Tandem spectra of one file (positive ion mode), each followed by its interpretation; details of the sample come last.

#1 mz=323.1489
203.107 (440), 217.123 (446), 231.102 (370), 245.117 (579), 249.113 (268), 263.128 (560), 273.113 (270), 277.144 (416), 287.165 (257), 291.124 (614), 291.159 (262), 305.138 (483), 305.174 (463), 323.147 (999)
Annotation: Ion C17H23O6+, likely [M+H]+ of C17H22O6; structure open. Confidence 0.85. Observed at 966 s.
Assigned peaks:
  203.107 C13H15O2+
  217.123 C14H17O2+
  231.102 C14H15O3+
  245.117 C15H17O3+
  249.113 C14H17O4+
  263.128 C15H19O4+
  273.113 C16H17O4+
  277.144 C16H21O4+
  305.138 C17H21O5+
  323.147 C17H23O6+ (precursor)

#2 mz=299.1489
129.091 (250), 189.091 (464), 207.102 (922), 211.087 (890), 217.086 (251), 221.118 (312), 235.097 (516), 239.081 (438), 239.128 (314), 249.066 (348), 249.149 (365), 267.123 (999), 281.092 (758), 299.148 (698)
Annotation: Ion C15H23O6+, likely [M+H]+ of C15H22O6; structure open. Confidence 0.87. Observed at 968 s.
Assigned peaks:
  129.091 C7H13O2+
  189.091 C12H13O2+
  207.102 C12H15O3+
  217.086 C13H13O3+
  221.118 C13H17O3+
  235.097 C13H15O4+
  239.128 C13H19O4+
  267.123 C14H19O5+
  299.148 C15H23O6+ (precursor)

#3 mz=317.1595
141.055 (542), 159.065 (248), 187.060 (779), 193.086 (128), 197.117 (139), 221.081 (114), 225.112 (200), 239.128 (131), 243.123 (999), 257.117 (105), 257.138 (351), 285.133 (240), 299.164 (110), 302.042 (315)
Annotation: Ion C15H25O7+, likely [M+H]+ of C15H24O7; structure open. Confidence 0.74. Observed at 975 s.
Assigned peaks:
  141.055 C7H9O3+
  159.065 C7H11O4+
  187.060 C8H11O5+
  197.117 C11H17O3+
  221.081 C12H13O4+
  225.112 C12H17O4+
  239.128 C13H19O4+
  243.123 C12H19O5+
  257.138 C13H21O5+
  285.133 C14H21O6+

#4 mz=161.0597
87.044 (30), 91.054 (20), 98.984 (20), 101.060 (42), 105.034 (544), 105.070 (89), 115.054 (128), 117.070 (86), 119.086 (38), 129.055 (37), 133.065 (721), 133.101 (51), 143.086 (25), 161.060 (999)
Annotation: Likely 3-Benzoylpropionic acid, O=C(O)CCC(=O)c1ccccc1 (C10H10O3, [M+H-H2O]+). Confidence 0.80. Observed at 952 s.
Possible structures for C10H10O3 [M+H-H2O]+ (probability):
  3-Benzoylpropionic acid, O=C(O)CCC(=O)c1ccccc1: 80%
  none of these: 20%
Assigned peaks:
  105.034 C7H5O+ benzoyl
  105.070 C8H9+
  115.054 C9H7+
  117.070 C9H9+
  133.065 C9H9O+
  161.060 C10H9O2+ (precursor)

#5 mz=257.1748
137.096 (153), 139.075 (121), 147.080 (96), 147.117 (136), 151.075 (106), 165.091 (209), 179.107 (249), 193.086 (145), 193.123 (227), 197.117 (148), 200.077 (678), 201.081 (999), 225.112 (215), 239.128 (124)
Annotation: Ion formula probably C14H25O4+. Observed at 976 s.

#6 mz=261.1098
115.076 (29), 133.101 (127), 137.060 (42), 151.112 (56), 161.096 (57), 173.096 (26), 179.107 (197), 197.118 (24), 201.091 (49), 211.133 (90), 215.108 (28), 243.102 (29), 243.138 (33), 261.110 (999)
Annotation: Ion C13H18NaO4+, likely [M+Na]+ of C13H18O4; structure open. Confidence 0.88. Observed at 965 s.
Assigned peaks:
  115.076 C6H11O2+
  133.101 C10H13+
  137.060 C8H9O2+
  151.112 C10H15O+
  161.096 C11H13O+
  173.096 C12H13O+
  179.107 C11H15O2+
  197.118 C11H17O3+
  201.091 C13H13O2+
  261.110 C13H18NaO4+ (precursor)

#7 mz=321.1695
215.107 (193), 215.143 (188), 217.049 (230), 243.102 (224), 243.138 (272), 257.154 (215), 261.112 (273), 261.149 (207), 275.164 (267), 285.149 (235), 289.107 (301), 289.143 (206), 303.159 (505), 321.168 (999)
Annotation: Ion formula probably C18H25O5+. Confidence 0.80. Observed at 971 s.
Assigned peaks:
  215.107 C14H15O2+
  215.143 C15H19O+
  243.102 C15H15O3+
  243.138 C16H19O2+
  257.154 C17H21O2+
  261.112 C15H17O4+
  261.149 C16H21O3+
  275.164 C17H23O3+
  285.149 C18H21O3+
  289.143 C17H21O4+
  303.159 C18H23O4+
  321.168 C18H25O5+ (precursor)

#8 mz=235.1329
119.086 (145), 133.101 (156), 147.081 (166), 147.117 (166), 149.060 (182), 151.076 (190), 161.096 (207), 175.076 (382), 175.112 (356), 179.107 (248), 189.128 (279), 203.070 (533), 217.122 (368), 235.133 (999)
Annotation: The ion is C14H19O3+. Confidence 1.00. Observed at 966 s.
Assigned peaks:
  119.086 C9H11+
  133.101 C10H13+
  147.081 C10H11O+
  147.117 C11H15+
  149.060 C9H9O2+
  151.076 C9H11O2+
  161.096 C11H13O+
  175.076 C11H11O2+
  175.112 C12H15O+
  179.107 C11H15O2+
  189.128 C13H17O+
  217.122 C14H17O2+
  235.133 C14H19O3+ (precursor)

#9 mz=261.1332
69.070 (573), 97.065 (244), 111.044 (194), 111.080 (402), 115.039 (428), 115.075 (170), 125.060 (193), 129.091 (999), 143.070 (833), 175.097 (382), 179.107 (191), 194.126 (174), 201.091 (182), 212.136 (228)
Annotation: Ion C12H21O6+, likely [M+H]+ of C12H20O6; structure open. Confidence 0.85. Observed at 972 s.
Assigned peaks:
  69.070 C5H9+
  97.065 C6H9O+
  111.044 C6H7O2+
  111.080 C7H11O+
  115.039 C5H7O3+
  115.075 C6H11O2+
  125.060 C7H9O2+
  129.091 C7H13O2+
  143.070 C7H11O3+
  175.097 C8H15O4+
  179.107 C11H15O2+

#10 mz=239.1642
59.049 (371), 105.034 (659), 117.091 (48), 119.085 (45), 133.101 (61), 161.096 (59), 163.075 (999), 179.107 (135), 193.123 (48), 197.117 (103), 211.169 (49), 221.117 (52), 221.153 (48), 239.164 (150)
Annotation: The ion is C14H23O3+. Confidence 0.99. Observed at 970 s.
Assigned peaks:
  59.049 C3H7O+
  105.034 C7H5O+
  117.091 C6H13O2+
  119.085 C9H11+
  133.101 C10H13+
  161.096 C11H13O+
  179.107 C11H15O2+
  193.123 C12H17O2+
  197.117 C11H17O3+
  211.169 C13H23O2+
  221.153 C14H21O2+
  239.164 C14H23O3+ (precursor)

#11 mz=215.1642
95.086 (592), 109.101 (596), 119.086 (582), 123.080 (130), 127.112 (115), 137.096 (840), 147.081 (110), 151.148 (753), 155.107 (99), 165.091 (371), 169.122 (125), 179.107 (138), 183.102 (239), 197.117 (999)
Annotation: Ion C12H23O3+, likely [M+H]+ of C12H22O3; structure open. Confidence 0.96. Observed at 979 s.
Assigned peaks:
  95.086 C7H11+
  109.101 C8H13+
  119.086 C9H11+
  127.112 C8H15O+
  137.096 C9H13O+
  151.148 C11H19+
  155.107 C9H15O2+
  169.122 C10H17O2+

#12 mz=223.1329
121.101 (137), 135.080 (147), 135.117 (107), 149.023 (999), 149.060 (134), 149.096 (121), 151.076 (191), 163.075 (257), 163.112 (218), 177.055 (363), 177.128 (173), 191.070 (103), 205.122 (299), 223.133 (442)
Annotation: Ion C13H19O3+, likely [M+H]+ of C13H18O3; structure open. Confidence 0.76. Observed at 946 s.
Assigned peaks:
  121.101 C9H13+
  135.080 C9H11O+
  135.117 C10H15+
  149.060 C9H9O2+
  149.096 C10H13O+
  151.076 C9H11O2+
  163.075 C10H11O2+
  163.112 C11H15O+
  177.128 C12H17O+
  205.122 C13H17O2+
  223.133 C13H19O3+ (precursor)

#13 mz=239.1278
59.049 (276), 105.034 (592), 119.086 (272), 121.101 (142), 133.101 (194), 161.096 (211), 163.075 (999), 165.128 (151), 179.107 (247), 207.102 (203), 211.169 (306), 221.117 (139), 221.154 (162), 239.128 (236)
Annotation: Ion C13H19O4+, likely [M+H]+ of C13H18O4; structure open. Confidence 0.89. Observed at 981 s.
Assigned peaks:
  59.049 C3H7O+
  105.034 C7H5O+
  119.086 C9H11+
  121.101 C9H13+
  133.101 C10H13+
  161.096 C11H13O+
  163.075 C10H11O2+
  165.128 C11H17O+
  179.107 C11H15O2+
  207.102 C12H15O3+
  221.117 C13H17O3+
  239.128 C13H19O4+ (precursor)

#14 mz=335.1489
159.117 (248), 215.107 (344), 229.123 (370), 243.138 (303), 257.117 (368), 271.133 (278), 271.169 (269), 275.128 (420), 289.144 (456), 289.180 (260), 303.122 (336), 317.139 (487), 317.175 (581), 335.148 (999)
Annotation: The ion is C18H23O6+. Confidence 0.99. Observed at 950 s.
Assigned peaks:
  159.117 C12H15+
  215.107 C14H15O2+
  229.123 C15H17O2+
  243.138 C16H19O2+
  257.117 C16H17O3+
  271.133 C17H19O3+
  275.128 C16H19O4+
  289.144 C17H21O4+
  303.122 C17H19O5+
  317.139 C18H21O5+
  335.148 C18H23O6+ (precursor)

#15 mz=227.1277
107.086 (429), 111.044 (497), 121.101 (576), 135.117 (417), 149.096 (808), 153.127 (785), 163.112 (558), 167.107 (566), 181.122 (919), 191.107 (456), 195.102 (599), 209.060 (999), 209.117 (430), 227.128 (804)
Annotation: Ion C12H19O4+, likely [M+H]+ of C12H18O4; structure open. Confidence 0.83. Observed at 955 s.
Assigned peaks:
  107.086 C8H11+
  111.044 C6H7O2+
  121.101 C9H13+
  135.117 C10H15+
  149.096 C10H13O+
  153.127 C10H17O+
  163.112 C11H15O+
  167.107 C10H15O2+
  181.122 C11H17O2+
  191.107 C12H15O2+
  195.102 C11H15O3+
  209.117 C12H17O3+
  227.128 C12H19O4+ (precursor)

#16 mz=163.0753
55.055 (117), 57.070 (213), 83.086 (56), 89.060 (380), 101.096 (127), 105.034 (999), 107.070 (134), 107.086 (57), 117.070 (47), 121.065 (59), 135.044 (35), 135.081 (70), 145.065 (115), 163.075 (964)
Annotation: The ion is C10H11O2+. This scan alone may not settle the call. Confidence 0.98. Observed at 957 s.
Assigned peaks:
  55.055 C4H7+
  105.034 C7H5O+
  107.086 C8H11+
  117.070 C9H9+
  121.065 C8H9O+
  135.081 C9H11O+
  145.065 C10H9O+
  163.075 C10H11O2+ (precursor)

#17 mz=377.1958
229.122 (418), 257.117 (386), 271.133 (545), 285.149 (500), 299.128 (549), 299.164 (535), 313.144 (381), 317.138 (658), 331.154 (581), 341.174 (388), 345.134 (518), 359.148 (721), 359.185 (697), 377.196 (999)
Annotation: Ion C21H29O6+, likely [M+H]+ of C21H28O6; structure open. Confidence 0.86. Observed at 968 s.
Assigned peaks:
  229.122 C15H17O2+
  257.117 C16H17O3+
  271.133 C17H19O3+
  285.149 C18H21O3+
  299.128 C18H19O4+
  299.164 C19H23O3+
  313.144 C19H21O4+
  317.138 C18H21O5+
  331.154 C19H23O5+
  359.185 C21H27O5+
  377.196 C21H29O6+ (precursor)

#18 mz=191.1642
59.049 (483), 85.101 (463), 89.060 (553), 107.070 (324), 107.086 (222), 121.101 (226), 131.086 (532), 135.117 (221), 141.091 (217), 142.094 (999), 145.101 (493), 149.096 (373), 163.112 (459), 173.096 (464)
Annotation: The ion is C10H23O3+. This scan alone may not settle the call. Observed at 959 s.

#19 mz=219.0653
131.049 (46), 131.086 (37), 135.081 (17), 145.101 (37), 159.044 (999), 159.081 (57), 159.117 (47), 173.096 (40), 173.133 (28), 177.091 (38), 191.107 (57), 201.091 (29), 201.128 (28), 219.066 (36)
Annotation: Ion C12H11O4+, likely [M+H]+ of C12H10O4; structure open. Confidence 0.85. Observed at 947 s.
Possible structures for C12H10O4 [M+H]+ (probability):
  Baldrinal, CC(=O)OCc1cocc2c(C=O)ccc1-2: 10%
  none of these: 90%
Assigned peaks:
  131.049 C9H7O+
  159.044 C10H7O2+
  219.066 C12H11O4+ (precursor)

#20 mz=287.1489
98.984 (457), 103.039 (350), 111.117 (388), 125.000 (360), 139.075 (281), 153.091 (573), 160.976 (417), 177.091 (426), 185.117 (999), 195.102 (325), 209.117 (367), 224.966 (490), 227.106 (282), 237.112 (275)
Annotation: Ion C14H23O6+, likely [M+H]+ of C14H22O6; structure open. Confidence 0.88. Observed at 960 s.
Assigned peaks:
  103.039 C4H7O3+
  111.117 C8H15+
  139.075 C8H11O2+
  153.091 C9H13O2+
  177.091 C11H13O2+
  185.117 C10H17O3+
  195.102 C11H15O3+
  209.117 C12H17O3+
  237.112 C13H17O4+

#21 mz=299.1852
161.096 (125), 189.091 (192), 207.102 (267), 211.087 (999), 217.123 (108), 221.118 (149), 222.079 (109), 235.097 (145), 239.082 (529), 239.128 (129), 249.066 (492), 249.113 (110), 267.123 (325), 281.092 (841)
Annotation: Likely calcium adduct ion: CaC11H30N3O2Na+. Confidence 0.52. Observed at 965 s.

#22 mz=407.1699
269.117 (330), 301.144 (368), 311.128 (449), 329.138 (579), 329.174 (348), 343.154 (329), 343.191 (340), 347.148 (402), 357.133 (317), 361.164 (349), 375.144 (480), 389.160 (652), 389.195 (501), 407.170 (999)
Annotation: Ion C21H27O8+, likely [M+H]+ of C21H26O8; structure open. Confidence 0.86. Observed at 955 s.
Assigned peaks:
  269.117 C17H17O3+
  301.144 C18H21O4+
  311.128 C19H19O4+
  329.138 C19H21O5+
  329.174 C20H25O4+
  343.154 C20H23O5+
  347.148 C19H23O6+
  357.133 C20H21O6+
  361.164 C20H25O6+
  375.144 C20H23O7+
  389.160 C21H25O7+
  407.170 C21H27O8+ (precursor)

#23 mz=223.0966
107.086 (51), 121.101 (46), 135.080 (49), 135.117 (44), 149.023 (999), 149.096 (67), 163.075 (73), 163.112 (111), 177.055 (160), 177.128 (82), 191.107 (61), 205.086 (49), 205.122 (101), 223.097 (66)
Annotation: [M+H]+ of C12H14O4; a weak lead is Diethyl phthalate, CCOC(=O)c1ccccc1C(=O)OCC or something close to it. Confidence 0.60. Observed at 984 s.
Possible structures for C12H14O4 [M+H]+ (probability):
  Diethyl phthalate, CCOC(=O)c1ccccc1C(=O)OCC: 23%
  none of these: 77%
Assigned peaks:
  107.086 C8H11+
  121.101 C9H13+
  135.080 C9H11O+
  135.117 C10H15+
  149.023 C8H5O3+
  149.096 C10H13O+
  163.075 C10H11O2+
  177.055 C10H9O3+
  205.086 C12H13O3+
  223.097 C12H15O4+ (precursor)

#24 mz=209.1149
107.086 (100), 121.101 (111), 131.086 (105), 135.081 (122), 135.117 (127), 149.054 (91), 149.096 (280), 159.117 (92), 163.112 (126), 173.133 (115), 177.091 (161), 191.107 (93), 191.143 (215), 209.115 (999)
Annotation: Ion C10H18NaO3+, likely [M+Na]+ of C10H18O3; structure open. Confidence 0.76. Observed at 948 s.
Assigned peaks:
  107.086 C8H11+
  121.101 C9H13+
  131.086 C10H11+
  135.081 C9H11O+
  135.117 C10H15+
  149.096 C10H13O+
  209.115 C10H18NaO3+ (precursor)

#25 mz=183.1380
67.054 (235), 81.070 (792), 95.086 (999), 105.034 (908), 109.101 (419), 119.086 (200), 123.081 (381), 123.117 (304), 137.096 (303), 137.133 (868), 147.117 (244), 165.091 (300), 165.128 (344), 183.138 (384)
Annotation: Ion C11H19O2+, likely [M+H]+ of C11H18O2; structure open. Confidence 0.81. Observed at 977 s.
Assigned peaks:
  67.054 C5H7+
  81.070 C6H9+
  95.086 C7H11+
  109.101 C8H13+
  119.086 C9H11+
  123.081 C8H11O+
  123.117 C9H15+
  137.096 C9H13O+
  137.133 C10H17+
  147.117 C11H15+
  165.128 C11H17O+
  183.138 C11H19O2+ (precursor)

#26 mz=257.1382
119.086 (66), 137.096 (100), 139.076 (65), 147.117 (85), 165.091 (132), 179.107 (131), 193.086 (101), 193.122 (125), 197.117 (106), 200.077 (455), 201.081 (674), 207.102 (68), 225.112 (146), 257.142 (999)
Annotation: Losses from the precursor: CH4O to 225.112, C2H4O2 to 197.117, CH2O2 + H2O to 193.122. By mass alone: 165.091 C10H13O2+, 147.117 C11H15+, 139.076 C8H11O2+, 137.096 C9H13O+, 119.086 C9H11+. Observed at 977 s.

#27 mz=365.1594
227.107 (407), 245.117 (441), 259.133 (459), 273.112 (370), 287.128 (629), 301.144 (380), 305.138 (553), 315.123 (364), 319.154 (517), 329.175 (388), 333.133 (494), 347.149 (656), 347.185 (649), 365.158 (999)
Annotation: Ion C19H25O7+, likely [M+H]+ of C19H24O7; structure open. Confidence 0.86. Observed at 957 s.
Assigned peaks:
  227.107 C15H15O2+
  245.117 C15H17O3+
  259.133 C16H19O3+
  273.112 C16H17O4+
  287.128 C17H19O4+
  301.144 C18H21O4+
  305.138 C17H21O5+
  315.123 C18H19O5+
  319.154 C18H23O5+
  333.133 C18H21O6+
  347.149 C19H23O6+
  365.158 C19H25O7+ (precursor)

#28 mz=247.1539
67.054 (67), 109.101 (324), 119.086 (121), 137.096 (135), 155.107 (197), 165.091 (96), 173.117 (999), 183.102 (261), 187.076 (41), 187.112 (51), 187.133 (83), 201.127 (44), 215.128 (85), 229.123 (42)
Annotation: [M+H]+ of C12H22O5; a weak lead is dimethyl 2-hydroxydecanedioate, COC(=O)CCCCCCCC(O)C(=O)OC or something close to it. Confidence 0.51. Observed at 973 s.
Possible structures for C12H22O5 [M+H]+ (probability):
  dimethyl 2-hydroxydecanedioate, COC(=O)CCCCCCCC(O)C(=O)OC: 35%
  none of these: 65%
Assigned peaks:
  67.054 C5H7+
  109.101 C8H13+
  119.086 C9H11+
  137.096 C9H13O+
  155.107 C9H15O2+
  165.091 C10H13O2+
  173.117 C9H17O3+
  183.102 C10H15O3+
  187.133 C10H19O3+
  215.128 C11H19O4+

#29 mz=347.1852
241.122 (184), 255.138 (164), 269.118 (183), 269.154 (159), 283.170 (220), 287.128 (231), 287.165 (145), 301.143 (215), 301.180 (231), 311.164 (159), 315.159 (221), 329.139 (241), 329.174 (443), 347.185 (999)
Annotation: Ion C20H27O5+, likely [M+H]+ of C20H26O5; structure open. Confidence 0.71. Observed at 973 s.
Assigned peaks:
  241.122 C16H17O2+
  255.138 C17H19O2+
  269.118 C17H17O3+
  269.154 C18H21O2+
  283.170 C19H23O2+
  287.128 C17H19O4+
  287.165 C18H23O3+
  301.143 C18H21O4+
  301.180 C19H25O3+
  311.164 C20H23O3+
  315.159 C19H23O4+
  329.174 C20H25O4+
  347.185 C20H27O5+ (precursor)

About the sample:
Listed for the study as a whole: Synechococcus, environmental samples
MS platform: Q Exactive HF
Preparation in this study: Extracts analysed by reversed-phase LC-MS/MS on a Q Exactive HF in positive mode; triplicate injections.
Method: positive mode LC-MS/MS, Q Exactive HF
Data set: DOM Interlab-LCMS 2021 - Lab24
Keywords: InterLab Study, DOM
MassIVE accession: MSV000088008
